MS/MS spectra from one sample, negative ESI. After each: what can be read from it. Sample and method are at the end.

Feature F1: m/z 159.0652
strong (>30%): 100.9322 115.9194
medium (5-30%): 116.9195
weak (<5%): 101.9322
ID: Reads as inorganic or metal-containing ion. The spectrum may be mixed. tR 13.7 min. CE 21.5.

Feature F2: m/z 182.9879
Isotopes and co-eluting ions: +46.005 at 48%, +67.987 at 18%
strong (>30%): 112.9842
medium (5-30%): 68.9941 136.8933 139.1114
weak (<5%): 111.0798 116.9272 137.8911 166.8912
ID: Reads as inorganic or metal-containing ion. tR 13.8 min. CE 21.5.

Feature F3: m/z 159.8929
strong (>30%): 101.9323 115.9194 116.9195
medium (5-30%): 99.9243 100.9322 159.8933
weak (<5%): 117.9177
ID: Reads as inorganic or metal-containing ion. The spectrum may be mixed. tR 13.8 min. CE 21.5.

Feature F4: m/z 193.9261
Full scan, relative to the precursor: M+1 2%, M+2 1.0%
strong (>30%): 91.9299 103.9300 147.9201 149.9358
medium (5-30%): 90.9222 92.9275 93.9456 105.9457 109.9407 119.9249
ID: Reads as inorganic or metal-containing ion. tR 13.8 min. CE 21.5.

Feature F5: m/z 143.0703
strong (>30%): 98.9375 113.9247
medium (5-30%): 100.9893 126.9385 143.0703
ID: Reads as inorganic or metal-containing ion. This scan alone may not settle the call. The spectrum may be mixed. tR 13.8 min. CE 21.5.

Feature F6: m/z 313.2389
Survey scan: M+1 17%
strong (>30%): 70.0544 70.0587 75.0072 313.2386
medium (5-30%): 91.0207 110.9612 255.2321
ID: Ion C18H33O4-, likely [M-H]- of C18H34O4; structure open. Much of the strong signal is not assigned to this ion. tR 13.8 min. CE 21.5.

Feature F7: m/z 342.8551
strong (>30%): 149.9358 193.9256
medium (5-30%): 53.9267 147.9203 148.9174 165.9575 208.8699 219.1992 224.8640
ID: Reads as inorganic or metal-containing ion. tR 13.8 min. CE 21.5.

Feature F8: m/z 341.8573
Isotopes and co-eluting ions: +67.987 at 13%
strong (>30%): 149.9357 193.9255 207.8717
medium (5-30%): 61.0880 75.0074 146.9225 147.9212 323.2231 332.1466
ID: Reads as inorganic or metal-containing ion. tR 13.8 min. CE 21.5.

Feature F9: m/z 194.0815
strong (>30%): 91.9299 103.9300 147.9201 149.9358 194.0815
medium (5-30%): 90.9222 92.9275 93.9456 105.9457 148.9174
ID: Reads as inorganic or metal-containing ion. The spectrum may be mixed. tR 13.8 min. CE 21.5.

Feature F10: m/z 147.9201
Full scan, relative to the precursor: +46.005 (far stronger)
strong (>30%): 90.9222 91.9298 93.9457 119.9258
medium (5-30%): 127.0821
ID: Reads as inorganic or metal-containing ion. tR 13.9 min. CE 21.5.

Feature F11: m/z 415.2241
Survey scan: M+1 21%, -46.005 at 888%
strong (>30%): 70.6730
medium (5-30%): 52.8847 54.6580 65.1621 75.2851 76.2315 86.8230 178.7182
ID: Tentative composition C23H31N2O5-. This scan alone may not settle the call. Much of the strong signal is not assigned to this ion. tR 13.9 min. CE 21.5.

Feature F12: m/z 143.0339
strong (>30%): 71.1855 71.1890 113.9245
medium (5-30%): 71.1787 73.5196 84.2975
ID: Reads as inorganic or metal-containing ion. This scan alone may not settle the call. The spectrum may be mixed. tR 13.9 min. CE 21.5.

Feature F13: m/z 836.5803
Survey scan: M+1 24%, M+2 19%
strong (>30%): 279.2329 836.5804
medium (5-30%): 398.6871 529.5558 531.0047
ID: Ion C47H83NO9P-, likely [M-H]- of C47H84NO9P; structure open. This scan alone may not settle the call. tR 13.9 min. CE 21.5.
Assigned peaks: 279.2329 = C18H31O2-; 836.5804 = C47H83NO9P- precursor
Ranked candidates for C47H84NO9P [M-H]-: CCCCCC=CCC=CCCCCCCCC(=O)OCC(COP(=O)(O)OCCNC(=O)CCCCC)OC(=O)CCCCCCCC=CCC=CCCCCC (14%); CCCCCC=CCC=CCCCCCCCC(=O)OCC(COP(=O)(O)OCCNC(=O)CCCCC)OC(=O)CCCCCCCC=CC=CCCCCCC (4%); CCCC=CCC=CCCCCCCCC(=O)OC(COC(=O)CCCCCCCC=CCC=CCCCCC)COP(=O)(O)OCCNC(=O)CCCCCCC (4%); something else (78%)

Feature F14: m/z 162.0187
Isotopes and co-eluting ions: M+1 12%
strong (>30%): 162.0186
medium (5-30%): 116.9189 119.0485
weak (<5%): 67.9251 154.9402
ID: Reads as inorganic or metal-containing ion. tR 13.9 min. CE 21.5.

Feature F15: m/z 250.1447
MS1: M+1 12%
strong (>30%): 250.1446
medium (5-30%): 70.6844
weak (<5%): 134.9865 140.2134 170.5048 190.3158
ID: Reads as inorganic or metal-containing ion. This scan alone may not settle the call. tR 14.0 min. CE 21.5.

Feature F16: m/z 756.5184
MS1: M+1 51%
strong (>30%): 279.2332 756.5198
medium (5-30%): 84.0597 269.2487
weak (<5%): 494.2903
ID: Ion C41H75NO9P-, likely [M-H]- of C41H76NO9P; structure open. tR 14.0 min. CE 21.5.
Assigned peaks: 269.2487 = C17H33O2-; 279.2332 = C18H31O2-; 756.5198 = C41H75NO9P- precursor

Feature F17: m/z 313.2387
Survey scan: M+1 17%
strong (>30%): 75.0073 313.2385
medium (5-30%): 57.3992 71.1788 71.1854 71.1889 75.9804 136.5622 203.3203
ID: Composition C18H33O4-; not identified further. This scan alone may not settle the call. tR 14.0 min. CE 21.5.

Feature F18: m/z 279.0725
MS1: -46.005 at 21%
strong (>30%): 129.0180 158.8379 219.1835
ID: Tentative composition C10H15O9-. This scan alone may not settle the call. tR 14.0 min. CE 21.5.

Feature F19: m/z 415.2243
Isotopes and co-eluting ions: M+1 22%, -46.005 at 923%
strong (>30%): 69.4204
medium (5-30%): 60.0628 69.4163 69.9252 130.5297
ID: Tentative composition C23H31N2O5-. This ion alone may not settle the call. Much of the strong signal is not assigned to this ion. tR 14.0 min. CE 21.5.

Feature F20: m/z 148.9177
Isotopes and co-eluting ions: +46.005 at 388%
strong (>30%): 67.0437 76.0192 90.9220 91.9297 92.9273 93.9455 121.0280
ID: Reads as inorganic or metal-containing ion. tR 14.1 min. CE 21.5.

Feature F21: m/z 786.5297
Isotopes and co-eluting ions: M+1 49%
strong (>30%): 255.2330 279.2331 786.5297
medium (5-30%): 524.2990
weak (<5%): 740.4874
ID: Ion C42H77NO10P-, likely [M-H]- of C42H78NO10P; structure open. tR 14.1 min. CE 21.5.
Assigned peaks: 255.2330 = C16H31O2-; 279.2331 = C18H31O2-; 524.2990 = C24H47NO9P-; 740.4874 = C40H71NO9P- loss of C2H6O; 786.5297 = C42H77NO10P- precursor
Ranked candidates for C42H78NO10P [M-H]-: CCCCCC=CCC=CCCCCCCCC(=O)OC(COC(=O)CCCCCCCCCCCCCCC)COP(=O)(O)OCCNC(C)C(=O)O (7%); CCCCCC=CCC=CCCCCCCCC(=O)OC(COC(=O)CCCCCCCCCCCCCCC)COP(=O)(O)OCCNC(=O)OCC (in silico) (4%); something else (89%)

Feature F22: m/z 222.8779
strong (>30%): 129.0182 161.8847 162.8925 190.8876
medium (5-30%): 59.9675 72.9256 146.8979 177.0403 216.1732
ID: Reads as inorganic or metal-containing ion. tR 14.1 min. CE 21.5.

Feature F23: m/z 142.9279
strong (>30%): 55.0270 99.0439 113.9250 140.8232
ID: Reads as inorganic or metal-containing ion. This scan alone may not settle the call. The spectrum may be mixed. tR 14.1 min. CE 21.5.

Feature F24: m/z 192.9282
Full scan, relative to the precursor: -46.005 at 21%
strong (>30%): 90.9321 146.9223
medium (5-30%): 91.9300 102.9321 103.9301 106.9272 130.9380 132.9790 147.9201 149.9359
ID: Reads as inorganic or metal-containing ion. tR 14.1 min. CE 21.5.

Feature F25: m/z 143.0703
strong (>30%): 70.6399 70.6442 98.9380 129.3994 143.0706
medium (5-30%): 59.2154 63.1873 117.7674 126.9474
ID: Reads as inorganic or metal-containing ion. This scan alone may not settle the call. The spectrum may be mixed. tR 14.1 min. CE 21.5.

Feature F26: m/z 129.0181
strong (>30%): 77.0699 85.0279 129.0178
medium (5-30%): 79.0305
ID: Reads as inorganic or metal-containing ion. This scan alone may not settle the call. The spectrum may be mixed. tR 14.1 min. CE 21.5.

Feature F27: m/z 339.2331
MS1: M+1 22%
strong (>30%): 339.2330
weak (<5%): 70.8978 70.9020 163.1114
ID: Composition C23H31O2-; not identified further. tR 14.2 min. CE 21.5.

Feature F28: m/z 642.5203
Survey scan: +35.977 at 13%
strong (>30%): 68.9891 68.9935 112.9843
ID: Reads as inorganic or metal-containing ion. This scan alone may not settle the call. tR 14.2 min. CE 21.5.

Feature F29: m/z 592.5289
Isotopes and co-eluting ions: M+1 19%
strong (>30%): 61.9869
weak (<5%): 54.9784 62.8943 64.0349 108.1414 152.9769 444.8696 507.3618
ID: Reads as inorganic or metal-containing ion. tR 14.2 min. CE 21.5.

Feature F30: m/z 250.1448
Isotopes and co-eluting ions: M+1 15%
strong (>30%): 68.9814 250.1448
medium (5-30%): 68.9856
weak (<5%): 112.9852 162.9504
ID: Reads as inorganic or metal-containing ion. This scan alone may not settle the call. tR 14.2 min. CE 21.5.

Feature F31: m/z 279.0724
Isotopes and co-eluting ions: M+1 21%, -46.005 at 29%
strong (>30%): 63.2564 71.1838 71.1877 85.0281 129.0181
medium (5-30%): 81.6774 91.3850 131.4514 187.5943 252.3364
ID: Tentative composition C10H15O9-. This scan alone may not settle the call. tR 14.2 min. CE 21.5.

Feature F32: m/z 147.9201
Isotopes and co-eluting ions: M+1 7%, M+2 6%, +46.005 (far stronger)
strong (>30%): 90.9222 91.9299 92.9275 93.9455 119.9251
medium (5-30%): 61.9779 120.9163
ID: Reads as inorganic or metal-containing ion. tR 14.2 min. CE 21.5.

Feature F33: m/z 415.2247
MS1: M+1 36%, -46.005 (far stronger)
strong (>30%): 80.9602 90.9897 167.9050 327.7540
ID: Tentative composition C23H31N2O5-. This ion alone may not settle the call. Much of the strong signal is not assigned to this ion. tR 14.2 min. CE 21.5.

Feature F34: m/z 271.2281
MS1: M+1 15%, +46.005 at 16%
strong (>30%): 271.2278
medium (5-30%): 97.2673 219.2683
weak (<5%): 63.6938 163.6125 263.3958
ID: Tentative composition C16H31O3-. This scan alone may not settle the call. tR 14.2 min. CE 21.5.

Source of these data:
Sample origin: Solanum lycopersicum
Instrument: Thermo Q Exactive Plus Orbitrap
Strain: Moneymaker
Treatment: hypoxia (48 h waterlogging)
Extract: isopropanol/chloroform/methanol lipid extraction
Method: C30 reversed phase, negative mode
Material: roots
Dataset: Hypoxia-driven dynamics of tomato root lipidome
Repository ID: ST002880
